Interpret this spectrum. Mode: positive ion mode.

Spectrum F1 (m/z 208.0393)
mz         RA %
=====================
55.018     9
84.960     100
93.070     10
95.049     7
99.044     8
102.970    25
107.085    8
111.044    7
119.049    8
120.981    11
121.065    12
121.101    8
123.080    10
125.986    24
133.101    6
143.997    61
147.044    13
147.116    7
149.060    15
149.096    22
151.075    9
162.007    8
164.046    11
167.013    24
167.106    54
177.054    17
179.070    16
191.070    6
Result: Reads as calcium adduct ion (CaC7H10N3O2+). A better scan would help confirm this. (p = 0.79). It comes off at 329 s.

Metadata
Source given for the study: built environment
Acquired on: Q Exactive
Study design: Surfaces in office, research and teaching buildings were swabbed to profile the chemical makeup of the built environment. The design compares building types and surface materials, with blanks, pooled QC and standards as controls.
Surface location: elevator_callButton
Extract: 50% ethanol
Setting: teaching building
Material: metal surface swab
Method: C18 positive ESI Q Exactive Plus
Study: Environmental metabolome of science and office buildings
Tags: built environment
Accession: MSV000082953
